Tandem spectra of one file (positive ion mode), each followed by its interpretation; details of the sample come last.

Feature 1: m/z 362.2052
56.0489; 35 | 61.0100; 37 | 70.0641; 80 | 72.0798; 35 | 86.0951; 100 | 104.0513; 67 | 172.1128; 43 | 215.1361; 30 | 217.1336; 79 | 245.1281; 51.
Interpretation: Low-mass fragments fit 56.0489 C3H6N+. Observed at 241 s.

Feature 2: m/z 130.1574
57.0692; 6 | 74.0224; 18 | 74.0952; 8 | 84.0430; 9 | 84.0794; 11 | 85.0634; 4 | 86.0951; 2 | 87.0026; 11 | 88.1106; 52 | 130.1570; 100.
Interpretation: Mass differences fit C3H6 to 88.1106, C4H8 to 74.0952. Low-mass fragments fit 57.0692 C4H9+. Observed at 242 s.

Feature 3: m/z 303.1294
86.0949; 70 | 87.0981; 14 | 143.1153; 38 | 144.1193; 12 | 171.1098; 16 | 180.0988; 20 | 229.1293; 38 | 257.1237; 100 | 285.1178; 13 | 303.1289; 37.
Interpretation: Mass differences fit H2O to 285.1178, CH2O2 to 257.1237, C2H2O3 to 229.1293. Observed at 245 s.

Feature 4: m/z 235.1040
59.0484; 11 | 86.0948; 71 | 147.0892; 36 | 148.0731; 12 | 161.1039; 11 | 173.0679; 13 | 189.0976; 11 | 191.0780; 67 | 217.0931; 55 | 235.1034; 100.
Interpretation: Mass differences fit H2O to 217.0931, CH2O2 to 189.0976, C2H2O3 to 161.1039. Low-mass fragments fit 59.0484 C3H7O+. Observed at 249 s.

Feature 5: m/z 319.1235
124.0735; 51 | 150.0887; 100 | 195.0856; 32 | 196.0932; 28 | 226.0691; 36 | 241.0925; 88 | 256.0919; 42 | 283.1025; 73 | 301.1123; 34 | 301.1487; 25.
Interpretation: Mass differences fit H2O to 301.1123, 2 H2O to 283.1025. Observed at 258 s.

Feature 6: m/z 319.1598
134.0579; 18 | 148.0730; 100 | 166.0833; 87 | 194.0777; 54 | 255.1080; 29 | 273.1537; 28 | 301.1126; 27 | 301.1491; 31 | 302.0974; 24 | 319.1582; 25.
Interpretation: Mass differences fit H2O to 301.1491, CH2O2 to 273.1537. Observed at 268 s.

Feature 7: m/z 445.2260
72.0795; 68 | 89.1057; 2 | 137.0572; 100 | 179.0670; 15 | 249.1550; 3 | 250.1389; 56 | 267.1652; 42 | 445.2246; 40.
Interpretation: Ion formula probably C21H34NO9+. What was isolated is the M+1 isotope of that ion. Observed at 271 s.

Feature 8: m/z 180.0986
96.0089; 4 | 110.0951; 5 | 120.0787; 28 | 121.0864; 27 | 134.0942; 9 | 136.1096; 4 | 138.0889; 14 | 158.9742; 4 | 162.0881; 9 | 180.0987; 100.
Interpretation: Mass differences fit H2O to 162.0881, C2H2O to 138.0889, CO2 to 136.1096. Low-mass fragments fit 121.0864 C5H13O3+. Observed at 272 s.

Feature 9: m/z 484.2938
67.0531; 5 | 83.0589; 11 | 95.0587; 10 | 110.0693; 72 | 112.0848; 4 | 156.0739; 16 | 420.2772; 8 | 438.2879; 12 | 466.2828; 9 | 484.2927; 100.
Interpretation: Tentative formulas, best first: C29H39N3NaO2+ (58% of fragment height). Mass differences fit H2O to 466.2828, CH2O2 to 438.2879, CH2O2 + H2O to 420.2772. Observed at 276 s.

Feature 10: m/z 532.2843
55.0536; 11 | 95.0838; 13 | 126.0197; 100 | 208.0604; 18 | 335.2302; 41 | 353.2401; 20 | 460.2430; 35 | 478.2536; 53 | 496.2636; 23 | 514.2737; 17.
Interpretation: Mass differences fit H2O to 514.2737, 2 H2O to 496.2636, 3 H2O to 478.2536. Low-mass fragments fit 55.0536 C4H7+. Observed at 279 s.

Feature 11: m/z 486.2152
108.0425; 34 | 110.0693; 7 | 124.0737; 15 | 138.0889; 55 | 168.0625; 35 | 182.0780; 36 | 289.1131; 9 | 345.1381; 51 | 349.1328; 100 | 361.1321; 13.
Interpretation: Tentative formulas, best first: C17H37NNaO13+ (94% of fragment height). Observed at 281 s.

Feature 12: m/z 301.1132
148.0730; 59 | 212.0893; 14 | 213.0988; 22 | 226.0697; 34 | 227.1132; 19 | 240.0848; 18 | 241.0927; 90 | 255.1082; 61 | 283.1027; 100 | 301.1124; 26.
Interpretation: Mass differences fit H2O to 283.1027, CH2O2 to 255.1082, C2H4O2 to 241.0927, C2H2O3 to 227.1132. Observed at 284 s.

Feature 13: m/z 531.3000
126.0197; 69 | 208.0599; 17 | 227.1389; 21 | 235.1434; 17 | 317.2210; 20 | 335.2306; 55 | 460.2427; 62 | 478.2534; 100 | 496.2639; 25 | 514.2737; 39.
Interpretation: Mass differences fit NH3 to 514.2737, H2O + NH3 to 496.2639. Observed at 285 s.

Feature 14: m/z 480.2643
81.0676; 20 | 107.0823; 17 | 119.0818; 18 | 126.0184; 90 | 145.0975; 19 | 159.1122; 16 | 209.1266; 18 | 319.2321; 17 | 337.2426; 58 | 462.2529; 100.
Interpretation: Mass differences fit H2O to 462.2529. Low-mass fragments fit 145.0975 C6H13N2O2+, 126.0184 C5H4NO3+, 119.0818 C4H11N2O2+. Observed at 292 s.

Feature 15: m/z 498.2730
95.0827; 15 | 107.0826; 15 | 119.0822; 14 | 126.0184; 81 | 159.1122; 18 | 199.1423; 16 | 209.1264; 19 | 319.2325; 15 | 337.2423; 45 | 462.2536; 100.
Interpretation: Low-mass fragments fit 126.0184 C5H4NO3+. Observed at 293 s.

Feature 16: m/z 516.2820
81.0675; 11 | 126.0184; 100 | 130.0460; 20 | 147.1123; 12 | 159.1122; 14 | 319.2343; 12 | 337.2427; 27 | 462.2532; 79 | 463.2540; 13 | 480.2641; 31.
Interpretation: Low-mass fragments fit 147.1123 C6H15N2O2+, 126.0184 C5H4NO3+. Observed at 294 s.

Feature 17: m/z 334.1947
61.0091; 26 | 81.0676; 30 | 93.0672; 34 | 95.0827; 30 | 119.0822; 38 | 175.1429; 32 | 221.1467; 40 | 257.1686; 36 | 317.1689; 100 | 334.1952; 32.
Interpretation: Mass differences fit NH3 to 317.1689. Observed at 296 s.

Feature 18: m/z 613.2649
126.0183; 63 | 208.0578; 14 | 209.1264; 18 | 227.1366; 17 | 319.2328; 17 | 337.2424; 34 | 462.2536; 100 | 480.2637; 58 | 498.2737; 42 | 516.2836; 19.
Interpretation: Low-mass fragments fit 126.0183 C5H4NO3+. Observed at 298 s.

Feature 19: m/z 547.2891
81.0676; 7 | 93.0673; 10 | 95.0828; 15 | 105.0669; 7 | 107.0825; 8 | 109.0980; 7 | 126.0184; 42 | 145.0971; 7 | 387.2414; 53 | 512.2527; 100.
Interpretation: Mass differences fit H2O + NH3 to 512.2527. Low-mass fragments fit 145.0971 C6H13N2O2+, 126.0184 C5H4NO3+. Observed at 302 s.

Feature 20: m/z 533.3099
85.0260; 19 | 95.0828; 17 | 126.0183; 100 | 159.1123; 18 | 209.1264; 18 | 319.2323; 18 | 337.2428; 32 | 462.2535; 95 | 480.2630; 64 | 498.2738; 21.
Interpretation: Mass differences fit H2O + NH3 to 498.2738. Low-mass fragments fit 126.0183 C5H4NO3+. Observed at 305 s.

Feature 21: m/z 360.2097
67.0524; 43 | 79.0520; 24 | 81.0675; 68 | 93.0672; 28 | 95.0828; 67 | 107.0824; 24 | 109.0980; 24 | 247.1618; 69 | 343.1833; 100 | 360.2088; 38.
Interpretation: Mass differences fit NH3 to 343.1833. Observed at 312 s.

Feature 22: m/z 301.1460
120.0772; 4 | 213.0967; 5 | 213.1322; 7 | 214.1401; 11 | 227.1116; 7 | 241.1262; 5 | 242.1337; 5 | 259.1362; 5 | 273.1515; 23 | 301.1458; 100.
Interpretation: Mass differences fit CO to 273.1515, C2H2O to 259.1362. Observed at 313 s.

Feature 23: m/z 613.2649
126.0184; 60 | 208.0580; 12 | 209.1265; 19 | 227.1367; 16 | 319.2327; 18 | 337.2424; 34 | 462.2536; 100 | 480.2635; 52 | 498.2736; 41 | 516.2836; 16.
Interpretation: Low-mass fragments fit 126.0184 C5H4NO3+. Observed at 320 s.

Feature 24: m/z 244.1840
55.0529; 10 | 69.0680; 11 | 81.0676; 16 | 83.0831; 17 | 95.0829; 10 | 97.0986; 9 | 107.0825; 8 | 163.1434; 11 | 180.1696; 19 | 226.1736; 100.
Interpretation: Mass differences fit H2O to 226.1736. Observed at 323 s.

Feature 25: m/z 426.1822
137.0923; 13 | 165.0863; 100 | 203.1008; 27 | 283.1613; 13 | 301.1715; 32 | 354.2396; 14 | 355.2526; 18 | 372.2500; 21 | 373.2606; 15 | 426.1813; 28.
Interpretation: No annotation. Observed at 324 s.

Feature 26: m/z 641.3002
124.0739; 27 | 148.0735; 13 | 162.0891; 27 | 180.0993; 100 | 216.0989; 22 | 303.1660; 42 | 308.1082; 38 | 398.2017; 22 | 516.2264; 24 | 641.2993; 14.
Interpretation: Ion formula probably C33H45N4O7S+. (p = 0.79). Observed at 327 s.
Structure candidates for C33H44N4O7S [M+H]+, most likely first: CCC1=C(C)C(=O)NC1Cc1[nH]c(Cc2[nH]c(CC3NC4(OO4)C(CCS)=C3C)c(C)c2CCC(=O)O)c(CCC(=O)O)c1C 0.10; C=CC1=C(O)NC(CC2NC(=Cc3[nH]c(C=C4NC(=O)C(C)C4C(C)S)c(C)c3CCC(=O)O)C(CCC(=O)O)=C2CO)C1C 0.07; C=CC1=C(O)NC(CC2NC(=Cc3[nH]c(C=C4NC(=O)C(C)C4C(C)S)c(C)c3CCC(=O)O)C(CCC(=O)O)C23CO3)C1C 0.03; something else 0.80

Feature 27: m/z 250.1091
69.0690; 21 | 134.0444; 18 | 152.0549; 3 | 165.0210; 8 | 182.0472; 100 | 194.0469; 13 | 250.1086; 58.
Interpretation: Mass differences fit C4H8 to 194.0469, C5H8 to 182.0472. Observed at 328 s.

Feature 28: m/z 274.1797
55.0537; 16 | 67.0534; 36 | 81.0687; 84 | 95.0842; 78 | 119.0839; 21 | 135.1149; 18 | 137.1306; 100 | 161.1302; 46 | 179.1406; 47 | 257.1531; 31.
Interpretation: The ion is C17H24NO2+. A better scan would help confirm this. Observed at 330 s.

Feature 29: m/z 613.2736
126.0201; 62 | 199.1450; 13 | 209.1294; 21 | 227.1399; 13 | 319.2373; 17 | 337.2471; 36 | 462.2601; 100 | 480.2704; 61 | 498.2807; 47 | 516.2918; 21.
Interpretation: Ion formula probably C26H47N2O10S2+. What was isolated is the M+2 isotope of that ion. Observed at 331 s.

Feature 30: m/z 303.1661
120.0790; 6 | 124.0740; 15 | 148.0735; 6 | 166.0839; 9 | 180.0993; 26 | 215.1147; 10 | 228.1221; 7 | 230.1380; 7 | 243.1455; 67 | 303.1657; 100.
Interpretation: Tentative formulas, best first: C12H23N4O5+ (86% of fragment height). Top candidate: [M+H]+ of C12H22N4O5. Assuming C12H23N4O5+: peaks explained: 243.1455 C10H19N4O3+, 228.1221 C11H18NO4+. Mass differences fit C2H4O2 to 243.1455. Observed at 337 s.

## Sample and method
Organism: Mus musculus
Instrument: Q Exactive
Study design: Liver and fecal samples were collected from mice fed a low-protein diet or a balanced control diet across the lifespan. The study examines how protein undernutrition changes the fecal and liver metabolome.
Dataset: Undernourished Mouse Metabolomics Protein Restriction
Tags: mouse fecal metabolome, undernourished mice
